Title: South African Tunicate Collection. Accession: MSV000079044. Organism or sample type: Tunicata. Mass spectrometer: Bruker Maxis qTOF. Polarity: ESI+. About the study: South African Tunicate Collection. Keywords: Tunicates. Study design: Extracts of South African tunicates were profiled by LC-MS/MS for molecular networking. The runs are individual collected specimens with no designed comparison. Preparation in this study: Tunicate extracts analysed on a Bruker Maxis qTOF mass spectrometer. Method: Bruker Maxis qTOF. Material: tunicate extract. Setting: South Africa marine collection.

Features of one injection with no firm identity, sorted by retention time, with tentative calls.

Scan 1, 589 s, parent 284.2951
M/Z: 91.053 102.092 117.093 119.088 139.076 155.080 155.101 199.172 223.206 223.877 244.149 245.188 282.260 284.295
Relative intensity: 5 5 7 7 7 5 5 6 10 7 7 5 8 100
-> Likely formula C18H37NO ([M+H]+, ion C18H38NO+).

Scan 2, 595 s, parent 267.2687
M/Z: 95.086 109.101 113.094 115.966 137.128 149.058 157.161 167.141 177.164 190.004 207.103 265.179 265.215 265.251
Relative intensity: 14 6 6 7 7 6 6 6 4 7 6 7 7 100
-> Ion formula probably C18H35O+.

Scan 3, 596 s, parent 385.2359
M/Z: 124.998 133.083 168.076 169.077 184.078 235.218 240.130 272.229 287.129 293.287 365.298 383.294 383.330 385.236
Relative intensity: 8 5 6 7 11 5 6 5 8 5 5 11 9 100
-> The ion is C22H34NaO4+. This ion alone may not settle the call.

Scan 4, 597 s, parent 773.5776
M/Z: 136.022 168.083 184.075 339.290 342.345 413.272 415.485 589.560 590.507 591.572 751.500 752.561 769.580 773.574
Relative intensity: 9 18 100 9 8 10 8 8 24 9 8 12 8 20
annotation: - - [C12H10NO+] [C21H39O3+] - - - - - - - - - [precursor]
-> A weak lead: PC 34:3, C42H78NO8P, [M+NH4]+. Confidence 0.65.

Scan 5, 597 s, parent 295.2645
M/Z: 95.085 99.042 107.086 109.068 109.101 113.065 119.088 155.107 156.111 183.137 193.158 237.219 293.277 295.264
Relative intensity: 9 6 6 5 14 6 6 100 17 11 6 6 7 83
annotation: [C7H11+] - [C8H11+] - [C8H13+] - - [C9H15O2+] - [C11H19O2+] [C13H21O+] - - [precursor]
-> Ion formula probably C19H35O2+. Confidence 0.69.

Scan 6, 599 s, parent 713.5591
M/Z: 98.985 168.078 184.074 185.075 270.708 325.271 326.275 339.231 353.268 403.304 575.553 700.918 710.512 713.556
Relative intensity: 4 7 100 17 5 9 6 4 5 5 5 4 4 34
annotation: [H4O4P+] [C5H15NO3P+] [C5H15NO4P+] - - - - - - - - - - [precursor]
-> Ion formula probably C40H78N2O6P+. Confidence 0.88.

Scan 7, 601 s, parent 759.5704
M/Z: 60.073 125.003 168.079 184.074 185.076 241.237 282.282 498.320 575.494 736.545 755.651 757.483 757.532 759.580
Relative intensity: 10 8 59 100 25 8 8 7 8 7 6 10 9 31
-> A weak lead: PC 34:2, C42H80NO8P, [M+H]+. The selected precursor is its M+1 isotope peak. Confidence 0.59.

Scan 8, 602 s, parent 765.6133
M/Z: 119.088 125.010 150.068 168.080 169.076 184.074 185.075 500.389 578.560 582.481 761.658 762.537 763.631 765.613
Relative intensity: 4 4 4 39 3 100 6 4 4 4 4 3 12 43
annotation: - - - - - [C5H15NO4P+] - - - - - - - [precursor]
-> A weak lead: PC 33:0, C41H82NO8P, [M+NH4]+. Confidence 0.66.

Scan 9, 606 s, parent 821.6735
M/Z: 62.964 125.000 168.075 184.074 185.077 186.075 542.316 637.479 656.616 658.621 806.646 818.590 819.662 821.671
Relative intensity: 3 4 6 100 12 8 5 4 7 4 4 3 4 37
annotation: - - - [C5H15NO4P+] - [C8H12NO4+] - - - - - - - [precursor]
-> Ion formula probably C45H94N2O8P+. Confidence 0.62.

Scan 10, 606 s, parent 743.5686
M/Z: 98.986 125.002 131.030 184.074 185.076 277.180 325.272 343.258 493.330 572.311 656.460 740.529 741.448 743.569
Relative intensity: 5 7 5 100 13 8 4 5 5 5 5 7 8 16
annotation: - - - [C5H15NO4P+] - [C17H25O3+] - - [C25H50O7P+] - - - - [precursor]
-> A weak lead: SM 36:3;O3, C41H79N2O7P, [M+H]+. A better scan would help confirm this. Confidence 0.52.

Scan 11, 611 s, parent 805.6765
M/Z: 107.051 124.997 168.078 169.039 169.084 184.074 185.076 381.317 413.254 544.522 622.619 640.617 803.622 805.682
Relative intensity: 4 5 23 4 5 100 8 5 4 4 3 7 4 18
annotation: - [C4HN2O3+] [C5H15NO3P+] - - [C5H15NO4P+] - [C27H41O+] - - - - - [precursor]
-> Ion formula probably C45H94N2O7P+. Confidence 0.75.

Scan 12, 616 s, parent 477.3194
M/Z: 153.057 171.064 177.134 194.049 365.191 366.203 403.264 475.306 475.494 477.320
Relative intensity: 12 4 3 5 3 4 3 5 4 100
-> Ion formula probably C26H46NaO6+. A better scan would help confirm this.

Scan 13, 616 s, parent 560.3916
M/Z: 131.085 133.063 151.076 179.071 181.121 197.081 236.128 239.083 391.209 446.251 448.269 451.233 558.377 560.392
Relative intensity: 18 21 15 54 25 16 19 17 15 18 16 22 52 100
annotation: [C10H11+] [C7H10NaO+] [C9H11O2+] [C10H11O3+] [C9H18NaO2+] [C10H13O4+] [C13H18NO3+] - [C20H32NaO6+] [C23H37NNaO6+] [C23H39NNaO6+] - - [precursor]
-> Likely formula C31H55NO6 ([M+Na]+, ion C31H55NNaO6+). A better scan would help confirm this. Confidence 0.75.

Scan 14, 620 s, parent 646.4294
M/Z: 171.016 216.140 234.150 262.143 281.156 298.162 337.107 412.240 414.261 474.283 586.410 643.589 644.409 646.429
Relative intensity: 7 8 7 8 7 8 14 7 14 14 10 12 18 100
annotation: - [C14H18NO+] [C14H20NO2+] - [C19H21O2+] - - - [C23H37NNaO4+] [C25H41NNaO6+] [C33H57NNaO6+ (C2H4O2 lost)] - - [precursor]
-> Likely formula C35H61NO8 ([M+Na]+, ion C35H61NNaO8+). A better scan would help confirm this. Confidence 0.70.

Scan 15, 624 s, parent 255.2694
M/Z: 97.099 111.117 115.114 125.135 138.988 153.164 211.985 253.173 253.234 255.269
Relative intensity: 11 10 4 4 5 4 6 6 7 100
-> The ion is C17H35O+. A better scan would help confirm this.

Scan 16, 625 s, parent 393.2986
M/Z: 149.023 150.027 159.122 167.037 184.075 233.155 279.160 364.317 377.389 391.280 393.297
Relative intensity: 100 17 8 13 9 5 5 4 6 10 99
annotation: [C8H5O3+] - - - - [C15H21O2+] [C16H23O4+] - - - [precursor]
-> Ion formula probably C24H41O4+. A better scan would help confirm this. Confidence 0.71.

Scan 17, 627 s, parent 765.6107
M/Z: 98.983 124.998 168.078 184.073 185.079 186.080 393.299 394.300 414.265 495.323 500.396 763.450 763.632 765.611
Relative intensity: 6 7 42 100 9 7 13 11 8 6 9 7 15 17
annotation: [H4O4P+] [C4HN2O3+] [C5H15NO3P+] [C5H15NO4P+] - - - - - [C23H48N2O7P+] - - - [precursor]
-> Likely formula C41H82NO8P ([M+NH4]+, ion C41H86N2O8P+). Confidence 0.75.

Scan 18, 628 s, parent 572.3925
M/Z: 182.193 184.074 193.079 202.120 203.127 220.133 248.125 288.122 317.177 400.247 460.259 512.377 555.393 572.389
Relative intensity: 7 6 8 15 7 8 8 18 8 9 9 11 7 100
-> Formula candidates: C34H54NO6+ 0.27. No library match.

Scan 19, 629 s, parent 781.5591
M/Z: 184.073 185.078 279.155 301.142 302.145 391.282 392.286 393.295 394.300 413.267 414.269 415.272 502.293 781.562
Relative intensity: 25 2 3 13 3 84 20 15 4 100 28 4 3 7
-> The ion is C44H79NO8P+. Likely class: Glycerophospholipids. The selected precursor is its M+1 isotope peak. Confidence 0.91.

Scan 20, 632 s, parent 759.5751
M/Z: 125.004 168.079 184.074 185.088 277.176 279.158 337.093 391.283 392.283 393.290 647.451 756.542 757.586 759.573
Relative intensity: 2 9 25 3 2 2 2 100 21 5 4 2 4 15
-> Ion formula probably C44H80NaO8+. Confidence 0.78.

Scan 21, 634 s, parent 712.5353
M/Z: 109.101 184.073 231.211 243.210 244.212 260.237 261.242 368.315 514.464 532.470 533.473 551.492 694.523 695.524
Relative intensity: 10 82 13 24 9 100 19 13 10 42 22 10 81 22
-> Losses from the precursor: H2O to 694.523, C6H12O6 to 532.470. Formula candidates: C47H70NO4+ 0.32. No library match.

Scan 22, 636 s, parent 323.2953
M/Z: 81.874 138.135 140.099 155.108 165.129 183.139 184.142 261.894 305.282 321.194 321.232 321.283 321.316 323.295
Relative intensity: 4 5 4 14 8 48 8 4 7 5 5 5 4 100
annotation: - - - [C9H15O2+] [C11H17O+] [C11H19O2+] - - [C21H37O+ (H2O lost)] - - - - [precursor]
-> Ion formula probably C21H39O2+. Confidence 0.82.
Candidates for C21H38O2 [M+H]+, with the chance of each: decyl undec-10-ynoate, C#CCCCCCCCCC(=O)OCCCCCCCCCC: 15% | [(7E,11E)-nonadeca-7,11-dienyl] acetate, CCCCCCCC=CCCC=CCCCCCCOC(C)=O: 6% | other: 79%

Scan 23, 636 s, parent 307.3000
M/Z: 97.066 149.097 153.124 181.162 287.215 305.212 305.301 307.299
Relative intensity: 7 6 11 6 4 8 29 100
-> Low-mass fragments fit 97.066 C6H9O+. Formula: undetermined. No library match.

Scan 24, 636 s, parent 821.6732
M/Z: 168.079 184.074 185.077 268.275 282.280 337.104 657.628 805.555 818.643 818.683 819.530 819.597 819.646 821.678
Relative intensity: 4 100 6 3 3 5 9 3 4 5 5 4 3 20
annotation: [C5H15NO3P+] [C5H15NO4P+] - - - - - - - - - - - [precursor]
-> Ion formula probably C45H94N2O8P+. Confidence 0.62.

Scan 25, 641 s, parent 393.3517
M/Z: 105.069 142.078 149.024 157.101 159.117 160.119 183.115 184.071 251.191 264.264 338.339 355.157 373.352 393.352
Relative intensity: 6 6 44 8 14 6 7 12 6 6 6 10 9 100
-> Ion formula probably C29H45+. This ion alone may not settle the call.

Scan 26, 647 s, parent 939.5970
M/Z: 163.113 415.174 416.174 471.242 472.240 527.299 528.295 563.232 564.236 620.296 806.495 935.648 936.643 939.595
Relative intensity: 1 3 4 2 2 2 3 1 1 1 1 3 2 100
annotation: [C11H15O+] - - [C27H35O7+] - - - [C32H35O9+] - - - - - [precursor]
-> Tentatively CC(C)(C)c1cc(CCC(=O)OCC(CO)(COC(=O)CCc2cc(C(C)(C)C)c(O)c(C(C)(C)C)c2)COC(=O)CCc2cc(C(C)(C)C)c(O)c(C(C)(C)C)c2)cc(C(C)(C)C)c1O or a related isomer (C56H84O10, [M+Na]+). A better scan would help confirm this. Confidence 0.51.
Candidates for C56H84O10 [M+Na]+, with the chance of each: CC(C)(C)c1cc(CCC(=O)OCC(CO)(COC(=O)CCc2cc(C(C)(C)C)c(O)c(C(C)(C)C)c2)COC(=O)CCc2cc(C(C)(C)C)c(O)c(C(C)(C)C)c2)cc(C(C)(C)C)c1O: 31% | COCC(COC(=O)CCc1cc(C(C)C)c(O)c(C(C)(C)C)c1)(COC(=O)CCc1cc(C(C)(C)C)c(O)c(C(C)(C)C)c1)COC(=O)CCc1cc(C(C)(C)C)c(O)c(C(C)(C)C)c1: 5% | other: 64%

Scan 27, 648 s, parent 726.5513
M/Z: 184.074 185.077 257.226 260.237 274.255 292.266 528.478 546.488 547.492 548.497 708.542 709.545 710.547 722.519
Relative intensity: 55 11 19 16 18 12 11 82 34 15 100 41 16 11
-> Losses from the precursor: H2O to 708.542, C6H12O6 to 546.488. Formula candidates: C41H76NO9+ 0.79. The first would be C41H75NO9 as [M+H]+. If C41H76NO9+: assigned ions: 708.542 C41H74NO8+, 546.488 C35H64NO3+, 528.478 C35H62NO2+, 292.266 C19H34NO+, 274.255 C19H32N+, 260.237 C18H30N+, 257.226 C19H29+. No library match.

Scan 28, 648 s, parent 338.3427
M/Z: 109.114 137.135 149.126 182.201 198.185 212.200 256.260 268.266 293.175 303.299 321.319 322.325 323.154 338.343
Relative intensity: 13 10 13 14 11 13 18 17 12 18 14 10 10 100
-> The ion is C22H44NO+. A better scan would help confirm this.

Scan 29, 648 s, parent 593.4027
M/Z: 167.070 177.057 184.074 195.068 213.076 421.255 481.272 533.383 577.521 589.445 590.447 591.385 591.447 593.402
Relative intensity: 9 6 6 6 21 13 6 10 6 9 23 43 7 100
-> Ion formula probably C32H58NaO8+.
